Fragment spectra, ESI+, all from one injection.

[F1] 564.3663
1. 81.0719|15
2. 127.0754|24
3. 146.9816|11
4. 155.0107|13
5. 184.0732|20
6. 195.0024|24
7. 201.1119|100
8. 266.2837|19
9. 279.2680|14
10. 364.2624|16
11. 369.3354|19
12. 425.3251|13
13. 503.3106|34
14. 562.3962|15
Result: Best ion formula, uncertain: C28H55NO8P+. Retention time: 7.8 min.

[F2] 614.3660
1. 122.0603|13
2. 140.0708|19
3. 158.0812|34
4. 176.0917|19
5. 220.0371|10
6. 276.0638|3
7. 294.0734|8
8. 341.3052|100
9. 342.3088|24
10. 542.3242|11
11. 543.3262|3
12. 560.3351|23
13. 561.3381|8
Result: Neutral losses: 3 H2O to 560.3351. By mass alone: 158.0812 C7H12NO3+, 140.0708 C7H10NO2+, 122.0603 C7H8NO+. Retention time: 7.5 min.

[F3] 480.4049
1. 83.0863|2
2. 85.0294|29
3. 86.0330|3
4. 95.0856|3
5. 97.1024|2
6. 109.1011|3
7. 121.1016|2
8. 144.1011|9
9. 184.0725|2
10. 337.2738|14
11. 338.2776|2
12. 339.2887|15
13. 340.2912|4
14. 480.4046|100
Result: Likely the lipid CAR 22:2 (C29H54NO4, [M]+). Retention time: 8.3 min.
Peaks: 480.4046: C29H54NO4+ (precursor) | 337.2738: C21H37O3+ loss of C8H17NO | 121.1016: C9H13+ | 109.1011: C8H13+ | 97.1024: C7H13+ | 95.0856: C7H11+ | 85.0294: C4H5O2+ | 83.0863: C6H11+

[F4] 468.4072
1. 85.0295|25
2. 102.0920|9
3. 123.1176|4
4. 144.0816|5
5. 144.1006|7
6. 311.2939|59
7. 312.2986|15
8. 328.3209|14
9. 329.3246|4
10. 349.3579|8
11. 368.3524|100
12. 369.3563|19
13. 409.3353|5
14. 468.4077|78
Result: By mass alone: 144.0816 C10H10N+, 102.0920 C5H12NO+. Retention time: 8.5 min.

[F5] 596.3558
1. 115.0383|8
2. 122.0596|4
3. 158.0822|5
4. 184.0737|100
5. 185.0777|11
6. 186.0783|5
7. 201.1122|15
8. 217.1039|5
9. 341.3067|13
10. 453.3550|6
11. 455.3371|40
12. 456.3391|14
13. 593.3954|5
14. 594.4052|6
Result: Best ion formula, uncertain: C28H55NO10P+. Likely class: Glycerophospholipids. Retention time: 7.8 min.
Peaks: 455.3371: C26H47O6+ loss of C2H8NO4P | 341.3067: C21H41O3+ | 201.1122: C10H17O4+ | 158.0822: C7H12NO3+ | 122.0596: C7H8NO+

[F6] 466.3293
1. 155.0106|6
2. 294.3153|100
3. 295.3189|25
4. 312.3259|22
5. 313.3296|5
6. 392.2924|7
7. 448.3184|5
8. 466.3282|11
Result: Ion formula C23H49NO6P+; adduct and structure open. Retention time: 7.8 min.

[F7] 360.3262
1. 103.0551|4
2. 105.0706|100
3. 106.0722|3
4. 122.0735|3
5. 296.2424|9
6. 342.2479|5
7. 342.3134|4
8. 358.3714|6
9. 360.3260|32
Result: Formula candidates: C24H42NO+ (34% of fragment height). Top candidate: [M+H]+ of C24H41NO. By mass alone: 105.0706 C8H9+. Retention time: 7.8 min.

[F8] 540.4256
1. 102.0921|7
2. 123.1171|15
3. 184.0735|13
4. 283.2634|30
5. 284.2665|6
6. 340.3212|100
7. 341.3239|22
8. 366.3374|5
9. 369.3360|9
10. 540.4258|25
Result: C31H58NO6+; most likely C31H57NO6 as [M+H]+. No structure assigned. Likely class: Fatty Acyls. Retention time: 7.9 min.
Chance of each structure for C31H57NO6 [M+H]+: CCCCCCCCCCCCCCCC(=O)OCCN1C(C)(C)CC(OC(=O)CCC(=O)O)CC1(C)C (in silico), p=0.23 | none of these, p=0.77
Peaks: 540.4258: C31H58NO6+ (precursor) | 366.3374: C23H44NO2+ loss of C8H14O4 | 340.3212: C21H42NO2+ | 283.2634: C18H35O2+ | 123.1171: C9H15+ | 102.0921: C5H12NO+

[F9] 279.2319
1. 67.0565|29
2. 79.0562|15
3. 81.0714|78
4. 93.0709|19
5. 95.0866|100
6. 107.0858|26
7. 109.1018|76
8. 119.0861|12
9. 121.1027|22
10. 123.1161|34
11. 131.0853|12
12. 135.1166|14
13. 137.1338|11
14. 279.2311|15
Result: Best ion formula, uncertain: C18H31O2+. May be an in-source fragment. Retention time: 8.2 min.
Peaks: 279.2311: C18H31O2+ (precursor) | 137.1338: C10H17+ loss of C8H14O2 | 135.1166: C10H15+ loss of C8H16O2 | 131.0853: C10H11+ loss of C8H20O2 | 119.0861: C9H11+ loss of C9H20O2 | 109.1018: C8H13+ loss of C10H18O2 | 107.0858: C8H11+ loss of C10H20O2 | 95.0866: C7H11+ loss of C11H20O2 | 93.0709: C7H9+ loss of C11H22O2

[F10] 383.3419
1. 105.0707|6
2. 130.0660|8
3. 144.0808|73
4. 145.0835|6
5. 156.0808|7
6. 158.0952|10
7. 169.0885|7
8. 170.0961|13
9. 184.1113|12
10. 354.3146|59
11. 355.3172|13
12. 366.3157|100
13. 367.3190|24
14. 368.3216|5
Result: C26H43N2+; most likely C26H42N2 as [M+H]+. No structure assigned. Retention time: 7.9 min.
Chance of each structure for C26H42N2 [M+H]+: 1-pentadecyl-2,3,4,9-tetrahydro-1H-pyrido[3,4-b]indole, CCCCCCCCCCCCCCCC1NCCc2c1[nH]c1ccccc21, p=0.50 | none of these, p=0.50
Peaks: 366.3157: C26H40N+ loss of NH3 | 170.0961: C12H12N+ | 156.0808: C11H10N+ | 144.0808: C10H10N+ | 130.0660: C9H8N+ | 105.0707: C8H9+

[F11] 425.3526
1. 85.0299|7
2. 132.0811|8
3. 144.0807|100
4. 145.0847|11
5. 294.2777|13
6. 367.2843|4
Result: C28H45N2O+; most likely C28H44N2O as [M+H]+. No structure assigned. Likely class: Indoles and derivatives. Retention time: 7.9 min.
Peaks: 144.0807: C10H10N+ | 132.0811: C9H10N+

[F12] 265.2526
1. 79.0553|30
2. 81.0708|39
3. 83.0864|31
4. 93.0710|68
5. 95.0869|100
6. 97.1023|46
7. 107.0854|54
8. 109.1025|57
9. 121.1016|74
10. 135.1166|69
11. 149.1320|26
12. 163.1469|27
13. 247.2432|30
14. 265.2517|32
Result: Ion formula C18H33O+; adduct and structure open. Retention time: 7.7 min.
Peaks: 265.2517: C18H33O+ (precursor) | 247.2432: C18H31+ loss of H2O | 135.1166: C10H15+ loss of C8H18O | 121.1016: C9H13+ loss of C9H20O | 109.1025: C8H13+ loss of C10H20O | 107.0854: C8H11+ loss of C10H22O | 97.1023: C7H13+ loss of C11H20O | 93.0710: C7H9+ loss of C11H24O | 83.0864: C6H11+ loss of C12H22O | 81.0708: C6H9+ loss of C12H24O | 79.0553: C6H7+ loss of C12H26O

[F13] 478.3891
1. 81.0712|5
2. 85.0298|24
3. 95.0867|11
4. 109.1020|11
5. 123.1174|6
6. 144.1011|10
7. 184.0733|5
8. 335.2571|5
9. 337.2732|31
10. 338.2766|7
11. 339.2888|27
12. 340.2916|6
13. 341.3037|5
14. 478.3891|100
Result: Best ion formula, uncertain: C29H52NO4+. The call may need more than this one scan. Retention time: 7.9 min.

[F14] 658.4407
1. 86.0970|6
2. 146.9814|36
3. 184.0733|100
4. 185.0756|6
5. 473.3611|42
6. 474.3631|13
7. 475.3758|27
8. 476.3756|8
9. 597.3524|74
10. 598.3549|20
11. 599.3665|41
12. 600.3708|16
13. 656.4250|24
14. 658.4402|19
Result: Ion formula C33H66NNaO8P+; adduct and structure open. Retention time: 8.4 min.

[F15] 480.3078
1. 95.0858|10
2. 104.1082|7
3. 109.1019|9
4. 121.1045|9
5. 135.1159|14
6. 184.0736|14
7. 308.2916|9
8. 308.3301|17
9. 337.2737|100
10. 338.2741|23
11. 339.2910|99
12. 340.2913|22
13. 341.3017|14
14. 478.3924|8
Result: Best ion formula, uncertain: C23H47NO7P+. The call may need more than this one scan. Retention time: 8.0 min.

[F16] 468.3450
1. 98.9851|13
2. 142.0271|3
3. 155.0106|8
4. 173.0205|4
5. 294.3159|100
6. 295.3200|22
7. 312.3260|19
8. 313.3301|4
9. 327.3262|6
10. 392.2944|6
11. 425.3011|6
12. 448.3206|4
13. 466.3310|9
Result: Likely the lipid LPE O-18:0 (C23H50NO6P, [M+H]+). Retention time: 7.7 min.
Peaks: 392.2944: C20H43NO4P+ loss of C3H8O2 | 327.3262: C21H43O2+ loss of C2H8NO4P | 294.3159: C20H40N+ loss of C3H11O6P | 155.0106: C3H8O5P+ | 98.9851: H4O4P+

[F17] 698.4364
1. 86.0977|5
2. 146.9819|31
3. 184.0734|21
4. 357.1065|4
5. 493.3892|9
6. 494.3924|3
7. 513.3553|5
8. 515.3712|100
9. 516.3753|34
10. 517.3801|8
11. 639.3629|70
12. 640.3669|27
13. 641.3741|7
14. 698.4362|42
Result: Best ion formula, uncertain: C35H66NNaO9P+. Retention time: 8.2 min.
Peaks: 698.4362: C35H66NNaO9P+ (precursor) | 146.9819: C2H5NaO4P+

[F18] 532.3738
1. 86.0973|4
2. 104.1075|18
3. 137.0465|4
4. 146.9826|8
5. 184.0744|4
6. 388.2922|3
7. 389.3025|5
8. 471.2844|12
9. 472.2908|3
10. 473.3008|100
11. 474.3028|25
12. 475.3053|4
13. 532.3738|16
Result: Likely the lipid LPC O-18:0 (C26H56NO6P, [M+Na]+). Retention time: 7.9 min.
Peaks: 532.3738: C26H56NNaO6P+ (precursor) | 473.3008: C23H47NaO6P+ loss of C3H9N | 146.9826: C2H5NaO4P+ | 104.1075: C5H14NO+ | 86.0973: C5H12N+

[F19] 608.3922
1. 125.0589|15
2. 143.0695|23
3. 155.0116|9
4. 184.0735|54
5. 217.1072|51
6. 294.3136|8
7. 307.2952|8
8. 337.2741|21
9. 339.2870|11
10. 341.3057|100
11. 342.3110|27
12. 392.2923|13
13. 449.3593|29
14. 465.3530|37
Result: Ion formula C30H59NO9P+; adduct and structure open. Likely class: Glycerophospholipids. This scan alone may not settle the call. Retention time: 8.1 min.
Peaks: 392.2923: C24H40O4+• | 341.3057: C21H41O3+ | 337.2741: C21H37O3+ | 217.1072: C10H17O5+ | 155.0116: C3H8O5P+

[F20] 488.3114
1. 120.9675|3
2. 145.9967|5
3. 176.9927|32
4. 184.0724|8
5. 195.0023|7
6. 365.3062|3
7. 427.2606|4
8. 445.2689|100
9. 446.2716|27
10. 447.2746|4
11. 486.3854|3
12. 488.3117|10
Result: Ion formula C23H48NNaO6P+; adduct and structure open. Another ion of the same compound would help confirm this. Retention time: 7.8 min.

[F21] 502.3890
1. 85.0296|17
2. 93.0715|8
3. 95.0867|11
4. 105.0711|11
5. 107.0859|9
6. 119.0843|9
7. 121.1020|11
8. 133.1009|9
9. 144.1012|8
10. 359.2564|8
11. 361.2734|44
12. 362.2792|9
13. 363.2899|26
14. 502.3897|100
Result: Best ion formula, uncertain: C31H52NO4+. Retention time: 7.8 min.
Peaks: 502.3897: C31H52NO4+ (precursor) | 363.2899: C23H39O3+ loss of C8H13NO | 133.1009: C10H13+ | 121.1020: C9H13+ | 107.0859: C8H11+ | 105.0711: C8H9+ | 95.0867: C7H11+ | 85.0296: C4H5O2+

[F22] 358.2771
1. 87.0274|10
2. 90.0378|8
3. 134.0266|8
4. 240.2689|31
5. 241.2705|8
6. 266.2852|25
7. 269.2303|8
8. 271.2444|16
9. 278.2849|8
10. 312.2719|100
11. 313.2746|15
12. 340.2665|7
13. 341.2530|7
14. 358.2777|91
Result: C20H40NO2S+; most likely C20H39NO2S as [M+H]+. No structure assigned. Retention time: 7.6 min.

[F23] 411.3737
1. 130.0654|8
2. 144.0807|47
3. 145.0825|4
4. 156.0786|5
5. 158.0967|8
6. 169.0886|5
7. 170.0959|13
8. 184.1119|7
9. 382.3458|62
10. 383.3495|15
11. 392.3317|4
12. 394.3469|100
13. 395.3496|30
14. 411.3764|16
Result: By mass alone: 158.0967 C11H12N+, 144.0807 C10H10N+, 130.0654 C9H8N+. Retention time: 8.5 min.

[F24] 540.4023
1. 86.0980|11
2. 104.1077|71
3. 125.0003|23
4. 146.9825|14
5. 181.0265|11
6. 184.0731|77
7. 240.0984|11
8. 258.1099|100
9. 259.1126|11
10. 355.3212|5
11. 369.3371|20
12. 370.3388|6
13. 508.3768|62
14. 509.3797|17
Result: Neutral losses: CH4O to 508.3768. By mass alone: 104.1077 C5H14NO+. Commonly read as 104.1077 (choline), though other structures fit. Retention time: 7.8 min.

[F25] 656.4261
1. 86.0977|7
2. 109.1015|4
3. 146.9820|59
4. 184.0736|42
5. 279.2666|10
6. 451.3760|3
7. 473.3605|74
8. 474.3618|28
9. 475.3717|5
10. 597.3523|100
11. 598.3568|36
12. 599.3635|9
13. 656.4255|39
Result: Ion formula C33H64NNaO8P+; adduct and structure open. Likely class: Glycerophospholipids. Retention time: 8.2 min.
Peaks: 656.4255: C33H64NNaO8P+ (precursor) | 473.3605: C28H50NaO4+ loss of C5H14NO4P | 279.2666: C17H36NaO+ | 146.9820: C2H5NaO4P+

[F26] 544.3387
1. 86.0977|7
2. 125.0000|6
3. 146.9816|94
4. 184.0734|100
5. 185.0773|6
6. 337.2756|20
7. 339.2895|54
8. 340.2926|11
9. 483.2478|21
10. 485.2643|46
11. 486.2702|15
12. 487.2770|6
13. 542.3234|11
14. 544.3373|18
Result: Best ion formula, uncertain: C26H52NNaO7P+. This scan alone may not settle the call. Retention time: 8.2 min.
Peaks: 544.3373: C26H52NNaO7P+ (precursor) | 485.2643: C23H43NaO7P+ loss of C3H9N | 339.2895: C21H39O3+ | 337.2756: C21H37O3+ | 146.9816: C2H5NaO4P+ | 86.0977: C5H12N+

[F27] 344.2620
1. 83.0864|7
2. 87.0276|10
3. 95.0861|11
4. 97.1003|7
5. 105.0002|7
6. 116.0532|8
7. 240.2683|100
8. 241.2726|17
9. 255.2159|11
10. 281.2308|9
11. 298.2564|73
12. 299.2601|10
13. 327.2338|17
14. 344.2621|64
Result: C19H38NO2S+; most likely C19H37NO2S as [M+H]+. No structure assigned. Retention time: 7.8 min.

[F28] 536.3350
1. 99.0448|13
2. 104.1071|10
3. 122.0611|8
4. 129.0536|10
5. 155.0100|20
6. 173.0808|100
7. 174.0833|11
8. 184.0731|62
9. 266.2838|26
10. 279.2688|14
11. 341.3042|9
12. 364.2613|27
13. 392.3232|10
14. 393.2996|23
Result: C26H51NO8P+; most likely C26H50NO8P as [M+H]+. No structure assigned. Retention time: 7.5 min.
Peaks: 364.2613: C18H39NO4P+ loss of C8H12O4 | 279.2688: C19H35O+ | 173.0808: C8H13O4+ | 155.0100: C3H8O5P+ | 122.0611: C7H8NO+ | 104.1071: C5H14NO+ | 99.0448: C5H7O2+

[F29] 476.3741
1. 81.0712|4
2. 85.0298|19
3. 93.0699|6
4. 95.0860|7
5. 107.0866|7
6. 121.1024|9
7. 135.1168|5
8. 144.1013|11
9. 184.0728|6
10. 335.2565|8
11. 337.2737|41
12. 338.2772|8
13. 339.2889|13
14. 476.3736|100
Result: Best ion formula, uncertain: C29H50NO4+. Retention time: 7.6 min.
Peaks: 476.3736: C29H50NO4+ (precursor) | 337.2737: C21H37O3+ loss of C8H13NO | 135.1168: C10H15+ | 121.1024: C9H13+ | 107.0866: C8H11+ | 95.0860: C7H11+ | 93.0699: C7H9+

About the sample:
Source given for the study: food metagenome
Instrument: maXis
Preparation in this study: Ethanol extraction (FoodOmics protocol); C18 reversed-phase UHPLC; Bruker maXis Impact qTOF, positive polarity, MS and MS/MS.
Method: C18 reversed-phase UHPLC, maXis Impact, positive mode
Material: beef
Extract: ethanol
Title: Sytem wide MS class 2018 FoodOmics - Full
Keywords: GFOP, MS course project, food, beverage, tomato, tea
